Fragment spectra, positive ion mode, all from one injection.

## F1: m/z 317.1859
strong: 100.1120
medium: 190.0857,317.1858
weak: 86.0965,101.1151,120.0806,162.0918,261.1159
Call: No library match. Tentative formulas, best first: C18H25N2O3+, score 0.76. If right, neutral C18H24N2O3, [M+H]+. If C18H25N2O3+: fragments: 190.0857 C11H12NO2+, 162.0918 C10H12NO+, 120.0806 C8H10N+, 100.1120 C6H14N+. RT = 391 s

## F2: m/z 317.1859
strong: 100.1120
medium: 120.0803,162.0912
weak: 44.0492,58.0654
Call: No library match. Tentative formulas, best first: C18H25N2O3+, score 0.85. If right, neutral C18H24N2O3, [M+H]+. If C18H25N2O3+: peaks explained: 162.0912 C10H12NO+, 120.0803 C8H10N+, 100.1120 C6H14N+, 58.0654 C3H8N+, 44.0492 C2H6N+. RT = 391 s

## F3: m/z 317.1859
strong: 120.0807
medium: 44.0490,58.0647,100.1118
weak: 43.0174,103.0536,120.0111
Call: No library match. Tentative formulas, best first: C18H25N2O3+, score 0.84. If right, neutral C18H24N2O3, [M+H]+. If C18H25N2O3+: fragment formulas: 120.0807 C8H10N+, 100.1118 C6H14N+, 58.0647 C3H8N+, 44.0490 C2H6N+, 43.0174 C2H3O+. RT = 391 s

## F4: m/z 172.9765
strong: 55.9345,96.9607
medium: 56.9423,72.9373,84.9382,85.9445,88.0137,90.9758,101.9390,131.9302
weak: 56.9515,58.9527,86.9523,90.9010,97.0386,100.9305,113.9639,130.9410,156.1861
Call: Reads as inorganic or metal-containing ion. (p = 0.80). RT = 395 s

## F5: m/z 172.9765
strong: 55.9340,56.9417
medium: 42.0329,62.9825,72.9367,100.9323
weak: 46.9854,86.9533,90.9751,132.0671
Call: Reads as inorganic or metal-containing ion. (p = 0.80). RT = 395 s

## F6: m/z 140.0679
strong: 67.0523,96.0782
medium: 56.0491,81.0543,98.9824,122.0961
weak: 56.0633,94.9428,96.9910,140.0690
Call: C5H11NNaO2+; most likely C5H11NO2 as [M+Na]+. No structure assigned. This scan alone may not settle the call. (p = 0.79). RT = 397 s.
Candidates for C5H11NO2 [M+Na]+, with the chance of each: 15% VALINE, CC(C)C(N)C(=O)O | 3% Amyl nitrite, CC(C)CCON=O | 82% something else
Annotated peaks: 56.0491: C3H6N+ (loss of C2H5NaO2) | 96.0782: C4H11NNa+ (loss of CO2) | 140.0690: C5H11NNaO2+ (precursor)

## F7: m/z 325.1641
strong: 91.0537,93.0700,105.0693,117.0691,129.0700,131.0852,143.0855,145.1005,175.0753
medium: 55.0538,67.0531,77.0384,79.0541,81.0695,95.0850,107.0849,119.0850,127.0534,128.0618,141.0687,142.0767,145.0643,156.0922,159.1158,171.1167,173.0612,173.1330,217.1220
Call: C17H25O6+; most likely C17H24O6 as [M+H]+. No structure assigned. (p = 0.87). RT = 399 s.
Annotated peaks: 55.0538: C4H7+ | 67.0531: C5H7+ | 77.0384: C6H5+ | 79.0541: C6H7+ | 81.0695: C6H9+ | 91.0537: C7H7+ | 93.0700: C7H9+ | 95.0850: C7H11+ | 105.0693: C8H9+ | 107.0849: C8H11+ | 117.0691: C9H9+ | 119.0850: C9H11+ | 127.0534: C10H7+ | 128.0618: C10H8+• | 129.0700: C10H9+ | 131.0852: C10H11+ | 141.0687: C11H9+ | 142.0767: C11H10+• | 143.0855: C11H11+ | 145.0643: C10H9O+ | 145.1005: C11H13+ | 156.0922: C12H12+• | 159.1158: C12H15+ | 171.1167: C13H15+ | 173.1330: C13H17+ | 175.0753: C11H11O2+ | 217.1220: C14H17O2+

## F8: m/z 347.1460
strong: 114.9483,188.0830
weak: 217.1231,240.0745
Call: Tentative composition C17H24NaO6+. This scan alone may not settle the call. (p = 0.73). RT = 399 s.
Candidates for C17H24O6 [M+Na]+, with the chance of each: 11% Chamissonolide, C=C1C(=O)OC2CC(C)C3C(OC(C)=O)CC(O)C3(C)C(O)C12 | 89% something else
Annotated peaks: 188.0830: C12H12O2+•

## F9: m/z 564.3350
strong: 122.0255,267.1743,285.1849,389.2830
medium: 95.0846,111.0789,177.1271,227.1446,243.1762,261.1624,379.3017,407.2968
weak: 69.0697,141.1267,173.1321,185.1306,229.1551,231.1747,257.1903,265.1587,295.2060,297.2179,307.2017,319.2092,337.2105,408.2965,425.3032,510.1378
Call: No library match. Formula: undetermined. Low-mass fragments fit 173.1321 C13H17+, 95.0846 C7H11+, 69.0697 C5H9+. RT = 400 s

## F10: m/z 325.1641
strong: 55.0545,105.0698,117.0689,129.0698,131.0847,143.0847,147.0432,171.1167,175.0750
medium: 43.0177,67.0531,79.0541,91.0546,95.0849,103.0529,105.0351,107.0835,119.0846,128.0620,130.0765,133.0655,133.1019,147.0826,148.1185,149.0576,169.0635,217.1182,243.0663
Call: C17H25O6+; most likely C17H24O6 as [M+H]+. No structure assigned. (p = 0.86). RT = 404 s.
Annotated peaks: 43.0177: C2H3O+ | 55.0545: C4H7+ | 79.0541: C6H7+ | 91.0546: C7H7+ | 95.0849: C7H11+ | 105.0698: C8H9+ | 117.0689: C9H9+ | 119.0846: C9H11+ | 128.0620: C10H8+• | 129.0698: C10H9+ | 130.0765: C10H10+• | 131.0847: C10H11+ | 133.1019: C10H13+ | 143.0847: C11H11+ | 147.0432: C9H7O2+ | 169.0635: C12H9O+ | 171.1167: C13H15+ | 175.0750: C11H11O2+

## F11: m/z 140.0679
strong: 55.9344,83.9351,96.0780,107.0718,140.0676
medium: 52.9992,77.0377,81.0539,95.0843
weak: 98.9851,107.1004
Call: Tentative composition C5H11NNaO2+. This scan alone may not settle the call. RT = 409 s

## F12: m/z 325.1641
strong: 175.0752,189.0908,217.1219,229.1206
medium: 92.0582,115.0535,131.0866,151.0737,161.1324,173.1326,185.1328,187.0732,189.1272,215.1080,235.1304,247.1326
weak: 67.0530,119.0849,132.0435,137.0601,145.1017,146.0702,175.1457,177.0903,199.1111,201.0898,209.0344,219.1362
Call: C17H25O6+; most likely C17H24O6 as [M+H]+. No structure assigned. (p = 0.81). RT = 409 s.
Annotated peaks: 115.0535: C9H7+ | 119.0849: C9H11+ | 137.0601: C8H9O2+ | 145.1017: C11H13+ | 161.1324: C12H17+ | 173.1326: C13H17+ | 175.0752: C11H11O2+ | 177.0903: C11H13O2+ | 185.1328: C14H17+ | 189.0908: C12H13O2+ | 189.1272: C13H17O+ | 199.1111: C14H15O+ | 217.1219: C14H17O2+ | 219.1362: C14H19O2+ | 229.1206: C15H17O2+ (loss of C2H8O4) | 247.1326: C15H19O3+ (loss of C2H6O3)

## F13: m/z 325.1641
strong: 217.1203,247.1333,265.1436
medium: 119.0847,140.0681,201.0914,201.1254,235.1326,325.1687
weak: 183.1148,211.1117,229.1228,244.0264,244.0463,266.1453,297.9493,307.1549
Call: C17H25O6+; most likely C17H24O6 as [M+H]+. No structure assigned. This scan alone may not settle the call. (p = 0.75). RT = 410 s.
Annotated peaks: 119.0847: C9H11+ | 211.1117: C15H15O+ | 229.1228: C15H17O2+ (loss of C2H8O4) | 235.1326: C14H19O3+ (loss of C3H6O3) | 247.1333: C15H19O3+ (loss of C2H6O3) | 265.1436: C15H21O4+ (loss of C2H4O2)

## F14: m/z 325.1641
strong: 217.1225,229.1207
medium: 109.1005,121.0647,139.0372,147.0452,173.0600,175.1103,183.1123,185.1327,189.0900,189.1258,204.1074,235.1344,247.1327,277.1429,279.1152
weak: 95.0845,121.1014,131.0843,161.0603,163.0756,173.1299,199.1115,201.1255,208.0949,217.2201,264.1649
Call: C17H25O6+; most likely C17H24O6 as [M+H]+. No structure assigned. (p = 0.79). RT = 410 s.
Annotated peaks: 95.0845: C7H11+ | 109.1005: C8H13+ | 121.0647: C8H9O+ | 121.1014: C9H13+ | 131.0843: C10H11+ | 161.0603: C10H9O2+ | 163.0756: C10H11O2+ | 173.0600: C11H9O2+ | 185.1327: C14H17+ | 189.0900: C12H13O2+ | 199.1115: C14H15O+ | 217.1225: C14H17O2+ | 229.1207: C15H17O2+ (loss of C2H8O4) | 247.1327: C15H19O3+ (loss of C2H6O3) | 277.1429: C16H21O4+ (loss of CH4O2)

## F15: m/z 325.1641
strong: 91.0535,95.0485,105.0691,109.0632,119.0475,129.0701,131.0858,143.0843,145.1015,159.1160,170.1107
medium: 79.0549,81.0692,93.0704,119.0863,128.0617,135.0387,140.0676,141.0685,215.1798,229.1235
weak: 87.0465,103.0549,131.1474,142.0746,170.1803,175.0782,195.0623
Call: C17H25O6+; most likely C17H24O6 as [M+H]+. No structure assigned. (p = 0.84). RT = 410 s.
Candidates for C17H24O6 [M+H]+, with the chance of each: 15% NX2 toxin, CC(=O)OC1CC2(C)C3(CO3)C1OC1C=C(C)CC(O)C12CO | 85% something else
Annotated peaks: 79.0549: C6H7+ | 81.0692: C6H9+ | 91.0535: C7H7+ | 93.0704: C7H9+ | 95.0485: C6H7O+ | 103.0549: C8H7+ | 105.0691: C8H9+ | 128.0617: C10H8+• | 129.0701: C10H9+ | 131.0858: C10H11+ | 143.0843: C11H11+ | 145.1015: C11H13+ | 159.1160: C12H15+

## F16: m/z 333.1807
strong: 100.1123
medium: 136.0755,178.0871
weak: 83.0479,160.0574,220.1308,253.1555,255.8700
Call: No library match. Formula: undetermined. Low-mass fragments fit 136.0755 C8H10NO+, 100.1123 C6H14N+. Commonly read as 136.0755 (tyrosine immonium), though other structures fit. RT = 411 s

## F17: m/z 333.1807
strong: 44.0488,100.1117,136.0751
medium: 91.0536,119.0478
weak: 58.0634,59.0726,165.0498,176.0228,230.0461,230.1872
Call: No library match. Formula: undetermined. Low-mass fragments fit 100.1117 C6H14N+, 91.0536 C7H7+, 44.0488 C2H6N+. RT = 411 s

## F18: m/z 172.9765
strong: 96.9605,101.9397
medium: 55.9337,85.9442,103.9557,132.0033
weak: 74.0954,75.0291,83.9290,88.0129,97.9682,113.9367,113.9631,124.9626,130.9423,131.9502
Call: Reads as inorganic or metal-containing ion. (p = 0.80). RT = 414 s

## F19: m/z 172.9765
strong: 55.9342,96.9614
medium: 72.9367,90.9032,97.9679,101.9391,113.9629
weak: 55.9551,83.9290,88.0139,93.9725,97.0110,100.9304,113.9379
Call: Reads as inorganic or metal-containing ion. (p = 0.80). RT = 415 s

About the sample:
Organism: Aspergillus section Flavi
Mass spectrometer: Agilent Quadrupole Time-of-Flight LC/MS
Sample: material: agar culture plugs; extract: isopropanol:ethyl acetate (1:3) with 1% formic acid; medium: Czapek yeast agar (CYA); time: 7 days
Project: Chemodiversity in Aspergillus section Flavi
